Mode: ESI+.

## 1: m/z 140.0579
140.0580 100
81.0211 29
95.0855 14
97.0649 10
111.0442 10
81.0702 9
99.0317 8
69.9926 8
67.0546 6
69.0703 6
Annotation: Small ions: 67.0546 C5H7+. tR 0.1 min.

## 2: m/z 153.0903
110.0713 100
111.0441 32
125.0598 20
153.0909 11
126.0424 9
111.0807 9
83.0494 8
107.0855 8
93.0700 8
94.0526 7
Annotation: C9H13O2+; most likely C9H12O2 as [M+H]+. No structure assigned. tR 0.1 min.

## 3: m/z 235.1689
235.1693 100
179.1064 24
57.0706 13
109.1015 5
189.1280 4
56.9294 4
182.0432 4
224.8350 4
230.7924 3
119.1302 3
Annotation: Tentatively 3,5-Ditert-butyl-4-hydroxybenzaldehyde, CC(C)(C)c1cc(C=O)cc(C(C)(C)C)c1O (C15H22O2, [M+H]+). tR 0.1 min.
Fragment ions: 57.0706: C4H9+ (C11H14O2 lost) | 109.1015: C8H13+ (C7H10O2 lost) | 179.1064: C11H15O2+ (C4H8 lost) | 189.1280: C13H17O+ (C2H6O lost) | 235.1693: C15H23O2+ (precursor)
Possible structures for C15H22O2 [M+H]+ (probability): 3,5-Ditert-butyl-4-hydroxybenzaldehyde, CC(C)(C)c1cc(C=O)cc(C(C)(C)C)c1O: 52% | 3,5-Di-tert-butylsalicylaldehyde, CC(C)(C)c1cc(C=O)c(O)c(C(C)(C)C)c1: 8% | other: 40%

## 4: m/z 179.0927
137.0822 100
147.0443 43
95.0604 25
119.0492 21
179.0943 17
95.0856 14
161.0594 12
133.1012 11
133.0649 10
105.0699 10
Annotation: C8H11N4O+; most likely C8H10N4O as [M+H]+. No structure assigned. A better scan would help confirm this. tR 0.1 min.
Fragment ions: 95.0604: C5H7N2+ (C3H4N2O lost) | 137.0822: C6H9N4+ (C2H2O lost) | 161.0594: C8H7N3O+• | 179.0943: C8H11N4O+ (precursor)

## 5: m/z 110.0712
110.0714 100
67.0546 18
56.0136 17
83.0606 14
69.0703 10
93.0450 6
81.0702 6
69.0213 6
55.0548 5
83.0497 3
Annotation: C5H8N3+; most likely C5H7N3 as [M+H]+. No structure assigned. tR 0.2 min.

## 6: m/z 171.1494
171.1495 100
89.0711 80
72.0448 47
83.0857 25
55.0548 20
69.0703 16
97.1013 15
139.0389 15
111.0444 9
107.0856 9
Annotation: [M+H]+ of C9H18N2O; a weak lead is 3-Cyclohexyl-1,1-dimethylurea, CN(C)C(=O)NC1CCCCC1 or something close to it. tR 0.2 min.
Fragment ions: 55.0548: C4H7+ (C5H12N2O lost) | 69.0703: C5H9+ (C4H10N2O lost) | 72.0448: C3H6NO+ (C6H13N lost) | 83.0857: C6H11+ (C3H8N2O lost) | 89.0711: C3H9N2O+ (C6H10 lost) | 97.1013: C7H13+ (C2H6N2O lost) | 107.0856: C8H11+ (CH8N2O lost) | 171.1495: C9H19N2O+ (precursor)
Possible structures for C9H18N2O [M+H]+ (probability): 3-Cyclohexyl-1,1-dimethylurea, CN(C)C(=O)NC1CCCCC1: 30% | other: 70%

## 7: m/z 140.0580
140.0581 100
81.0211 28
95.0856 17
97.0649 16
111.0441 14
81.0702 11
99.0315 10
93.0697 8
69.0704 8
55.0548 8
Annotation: Unknown. tR 0.2 min.

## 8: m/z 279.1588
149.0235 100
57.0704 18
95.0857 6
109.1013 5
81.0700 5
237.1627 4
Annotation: C16H23O4+; most likely C16H22O4 as [M+H]+. No structure assigned. tR 0.3 min.
Fragment ions: 57.0704: C4H9+ | 81.0700: C6H9+ (C10H14O4 lost) | 95.0857: C7H11+ (C9H12O4 lost) | 109.1013: C8H13+ (C8H10O4 lost) | 149.0235: C8H5O3+ (C8H18O lost)
Possible structures for C16H22O4 [M+H]+ (probability): Dibutyl phthalate, CCCCOC(=O)c1ccccc1C(=O)OCCCC: 30% | Diisobutyl phthalate, CC(C)COC(=O)c1ccccc1C(=O)OCC(C)C: 8% | other: 62%

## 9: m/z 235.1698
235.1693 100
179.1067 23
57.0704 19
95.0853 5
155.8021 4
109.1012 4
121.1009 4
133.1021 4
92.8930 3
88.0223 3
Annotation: Likely 3,5-Ditert-butyl-4-hydroxybenzaldehyde, CC(C)(C)c1cc(C=O)cc(C(C)(C)C)c1O (C15H22O2, [M+H]+). A better scan would help confirm this. tR 0.3 min.
Fragment ions: 57.0704: C4H9+ from *C(C)(C)C | 95.0853: C7H11+ (C8H12O2 lost) | 109.1012: C8H13+ (C7H10O2 lost) | 179.1067: C11H15O2+ from *c1cc(C=O)cc(C(C)(C)C)c1O | 235.1693: C15H23O2+ (precursor)
Possible structures for C15H22O2 [M+H]+ (probability): 3,5-Ditert-butyl-4-hydroxybenzaldehyde, CC(C)(C)c1cc(C=O)cc(C(C)(C)C)c1O: 70% | 3,5-Di-tert-butylsalicylaldehyde, CC(C)(C)c1cc(C=O)c(O)c(C(C)(C)C)c1: 8% | other: 22%

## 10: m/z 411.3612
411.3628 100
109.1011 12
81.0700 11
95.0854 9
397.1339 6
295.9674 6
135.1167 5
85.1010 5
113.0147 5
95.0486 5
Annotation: Best ion formula, uncertain: C29H47O+. tR 0.3 min.
Fragment ions: 81.0700: C6H9+ | 85.1010: C6H13+ | 95.0486: C6H7O+ | 95.0854: C7H11+ | 109.1011: C8H13+ | 135.1167: C10H15+ | 411.3628: C29H47O+ (precursor)
Possible structures for C29H46O [M+H]+ (probability): Stigmasta-3,5-dien-7-one, CCC(CCC(C)C1CCC2C3C(=O)C=C4C=CCCC4(C)C3CCC12C)C(C)C: 20% | CCC(C=CC(C)C1CCC2C3CC(=O)C45CC4CCC5(C)C3CCC12C)C(C)C: 11% | C=C1C(=O)CC2CCC3(C)C4CCC5(C)C(C(C)CCCC(C)C)CCC5C4CC123: 7% | stigmast-1,4-dien-3-one, CCC(CCC(C)C1CCC2C3CCC4=CC(=O)C=CC4(C)C3CCC12C)C(C)C: 7% | C=C1CC2CCC3(C)C4CCC5(C)C(C(C)CCCC(C)C)CCC5C4CC23C1=O: 6% | other: 49%

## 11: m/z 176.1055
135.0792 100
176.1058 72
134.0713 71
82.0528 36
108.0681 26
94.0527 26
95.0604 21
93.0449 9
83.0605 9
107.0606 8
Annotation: Best ion formula, uncertain: C9H15NNaO+. This ion alone may not settle the call. tR 0.3 min.

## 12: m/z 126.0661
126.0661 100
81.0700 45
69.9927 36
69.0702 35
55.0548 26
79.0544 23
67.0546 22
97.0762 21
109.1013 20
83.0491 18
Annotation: The ion is C5H8N3O+. A better scan would help confirm this. tR 0.3 min.

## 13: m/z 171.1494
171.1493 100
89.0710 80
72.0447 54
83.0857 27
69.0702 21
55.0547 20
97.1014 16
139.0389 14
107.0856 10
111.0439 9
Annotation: Tentatively 3-Cyclohexyl-1,1-dimethylurea, CN(C)C(=O)NC1CCCCC1 (C9H18N2O, [M+H]+). tR 0.4 min.
Fragment ions: 55.0547: C4H7+ (C5H12N2O lost) | 69.0702: C5H9+ (C4H10N2O lost) | 72.0447: C3H6NO+ (C6H13N lost) | 83.0857: C6H11+ (C3H8N2O lost) | 89.0710: C3H9N2O+ (C6H10 lost) | 97.1014: C7H13+ (C2H6N2O lost) | 107.0856: C8H11+ (CH8N2O lost) | 171.1493: C9H19N2O+ (precursor)
Possible structures for C9H18N2O [M+H]+ (probability): 3-Cyclohexyl-1,1-dimethylurea, CN(C)C(=O)NC1CCCCC1: 59% | other: 41%

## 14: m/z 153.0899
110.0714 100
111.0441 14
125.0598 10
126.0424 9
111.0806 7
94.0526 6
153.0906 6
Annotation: C9H13O2+; most likely C9H12O2 as [M+H]+. No structure assigned. tR 0.4 min.

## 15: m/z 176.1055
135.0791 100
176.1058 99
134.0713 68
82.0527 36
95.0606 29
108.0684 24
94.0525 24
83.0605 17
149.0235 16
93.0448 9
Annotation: No annotation. tR 0.5 min.

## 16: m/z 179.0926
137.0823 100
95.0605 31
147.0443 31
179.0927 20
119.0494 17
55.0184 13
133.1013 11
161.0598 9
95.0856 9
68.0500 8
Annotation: C8H11N4O+; most likely C8H10N4O as [M+H]+. No structure assigned. A better scan would help confirm this. tR 0.5 min.
Fragment ions: 55.0184: C3H3O+ (C5H8N4 lost) | 68.0500: C4H6N+ (C4H5N3O lost) | 95.0605: C5H7N2+ (C3H4N2O lost) | 137.0823: C6H9N4+ (C2H2O lost) | 179.0927: C8H11N4O+ (precursor)

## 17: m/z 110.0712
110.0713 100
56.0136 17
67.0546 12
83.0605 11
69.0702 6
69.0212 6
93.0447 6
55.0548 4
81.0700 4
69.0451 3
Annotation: C5H8N3+; most likely C5H7N3 as [M+H]+. No structure assigned. tR 0.5 min.

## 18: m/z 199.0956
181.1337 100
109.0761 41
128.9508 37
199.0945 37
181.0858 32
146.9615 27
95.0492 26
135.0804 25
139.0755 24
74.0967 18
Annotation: The ion is C10H15O4+. A better scan would help confirm this. Much of the strong signal is not assigned to this ion. tR 0.5 min.

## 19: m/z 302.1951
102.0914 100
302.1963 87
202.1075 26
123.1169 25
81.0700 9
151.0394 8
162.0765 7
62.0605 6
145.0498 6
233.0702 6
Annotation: [M+H]+ of C15H27NO5; a weak lead is CC1(C)CC(OC(=O)CCC(=O)O)CC(C)(C)N1CCO or something close to it. tR 0.7 min.
Fragment ions: 62.0605: C2H8NO+ | 81.0700: C6H9+ | 102.0914: C5H12NO+ | 123.1169: C9H15+ (C6H13NO5 lost) | 145.0498: C6H9O4+ (C9H19NO lost) | 151.0394: C8H7O3+ (C7H21NO2 lost) | 162.0765: C6H12NO4+ (C9H16O lost) | 202.1075: C9H16NO4+ (C6H12O lost) | 302.1963: C15H28NO5+ (precursor)
Possible structures for C15H27NO5 [M+H]+ (probability): CC1(C)CC(O)CC(C)(C)N1CCOC(=O)CCC(=O)O: 30% | CC1(C)CC(OC(=O)CCC(=O)O)CC(C)(C)N1CCO: 30% | other: 40%

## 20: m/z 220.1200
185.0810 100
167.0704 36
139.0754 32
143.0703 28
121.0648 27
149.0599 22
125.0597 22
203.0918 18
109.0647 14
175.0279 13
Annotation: Not annotated. tR 0.7 min.

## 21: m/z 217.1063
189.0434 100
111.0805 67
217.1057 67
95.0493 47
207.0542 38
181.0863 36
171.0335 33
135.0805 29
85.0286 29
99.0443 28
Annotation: Precursor loses 2 H2O to 181.0863. Small ions: 85.0286 C4H5O2+. tR 0.7 min.

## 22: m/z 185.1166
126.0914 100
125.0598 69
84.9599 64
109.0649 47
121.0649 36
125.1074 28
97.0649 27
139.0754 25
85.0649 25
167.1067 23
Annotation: C10H17O3+; most likely C10H16O3 as [M+H]+. No structure assigned. tR 0.8 min.
Fragment ions: 85.0649: C5H9O+ (C5H8O2 lost) | 97.0649: C6H9O+ (C4H8O2 lost) | 109.0649: C7H9O+ (C3H8O2 lost) | 121.0649: C8H9O+ (C2H8O2 lost) | 125.0598: C7H9O2+ (C3H8O lost) | 139.0754: C8H11O2+ (C2H6O lost) | 167.1067: C10H15O2+ (H2O lost)

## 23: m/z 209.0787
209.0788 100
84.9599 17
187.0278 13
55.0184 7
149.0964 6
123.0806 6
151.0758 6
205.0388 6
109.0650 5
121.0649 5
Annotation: The ion is C9H14NaO4+. This ion alone may not settle the call. tR 0.8 min.

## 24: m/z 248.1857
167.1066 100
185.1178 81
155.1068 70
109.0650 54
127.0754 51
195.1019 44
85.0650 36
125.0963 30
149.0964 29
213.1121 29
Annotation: Best ion formula, uncertain: C12H26NO4+. tR 0.8 min.
Fragment ions: 85.0650: C5H9O+ (C7H17NO3 lost) | 109.0650: C7H9O+ (C5H17NO3 lost) | 127.0754: C7H11O2+ (C5H15NO2 lost) | 149.0964: C10H13O+ (C2H13NO3 lost) | 155.1068: C9H15O2+ (C3H11NO2 lost) | 167.1066: C10H15O2+ (C2H11NO2 lost) | 185.1178: C10H17O3+ (C2H9NO lost)

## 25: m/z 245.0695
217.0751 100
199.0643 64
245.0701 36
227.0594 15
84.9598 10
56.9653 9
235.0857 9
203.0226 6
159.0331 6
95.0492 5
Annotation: Likely metal adduct ion. tR 0.8 min.

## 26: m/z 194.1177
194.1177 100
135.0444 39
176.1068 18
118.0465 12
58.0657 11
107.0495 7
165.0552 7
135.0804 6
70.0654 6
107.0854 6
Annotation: C11H16NO2+; most likely C11H15NO2 as [M+H]+. No structure assigned. tR 0.8 min.
Fragment ions: 58.0657: C3H8N+ (C8H8O2 lost) | 70.0654: C4H8N+ (C7H8O2 lost) | 107.0495: C7H7O+ (C4H9NO lost) | 107.0854: C8H11+ (C3H5NO2 lost) | 135.0444: C8H7O2+ (C3H9N lost) | 176.1068: C11H14NO+ (H2O lost) | 194.1177: C11H16NO2+ (precursor)

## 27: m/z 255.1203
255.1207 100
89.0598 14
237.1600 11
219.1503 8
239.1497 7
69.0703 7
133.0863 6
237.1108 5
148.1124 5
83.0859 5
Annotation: C11H20NaO5+; most likely C11H20O5 as [M+Na]+. No structure assigned. A better scan would help confirm this. tR 0.8 min.
Fragment ions: 69.0703: C5H9+ (C6H11NaO5 lost) | 83.0859: C6H11+ (C5H9NaO5 lost) | 89.0598: C4H9O2+ (C7H11NaO3 lost) | 237.1108: C11H18NaO4+ (H2O lost) | 255.1207: C11H20NaO5+ (precursor)

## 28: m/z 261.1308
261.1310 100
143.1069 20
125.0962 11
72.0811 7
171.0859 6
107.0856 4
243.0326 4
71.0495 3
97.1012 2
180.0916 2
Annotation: Small ions: 107.0856 C8H11+, 97.1012 C7H13+, 72.0811 C4H10N+, 71.0495 C4H7O+. tR 0.9 min.

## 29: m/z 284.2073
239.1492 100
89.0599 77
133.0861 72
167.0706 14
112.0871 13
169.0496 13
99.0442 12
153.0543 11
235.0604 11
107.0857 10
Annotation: C12H30NO6+; most likely C12H26O6 as [M+NH4]+. No structure assigned. Likely class: Organooxygen compounds. tR 0.9 min.
Fragment ions: 89.0599: C4H9O2+ (C8H21NO4 lost) | 99.0442: C5H7O2+ (C7H23NO4 lost) | 107.0857: C8H11+ (C4H19NO6 lost) | 239.1492: C10H23O6+ (C2H7N lost)
Possible structures for C12H26O6 [M+NH4]+ (probability): 3,6,9,12,15-Pentaoxaheptadecan-1-ol, CCOCCOCCOCCOCCOCCO: 54% | other: 46%

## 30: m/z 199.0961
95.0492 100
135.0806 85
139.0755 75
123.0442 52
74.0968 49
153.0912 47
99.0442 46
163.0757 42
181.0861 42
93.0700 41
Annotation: C10H15O4+; most likely C10H14O4 as [M+H]+. No structure assigned. A better scan would help confirm this. tR 0.9 min.
Fragment ions: 93.0700: C7H9+ (C3H6O4 lost) | 95.0492: C6H7O+ (C4H8O3 lost) | 99.0442: C5H7O2+ (C5H8O2 lost) | 123.0442: C7H7O2+ (C3H8O2 lost) | 139.0755: C8H11O2+ (C2H4O2 lost) | 153.0912: C9H13O2+ (CH2O2 lost) | 163.0757: C10H11O2+ (2 H2O lost) | 181.0861: C10H13O3+ (H2O lost)

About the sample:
Organism or sample type: Homo sapiens
Mass spectrometer: Q Exactive
Material: oral cavity
Extract: ethanol-water (9:1)
Method: C18 positive ESI, Q Exactive
Clinical group: healthy
Data set: Amerindians UrbanizationGradient
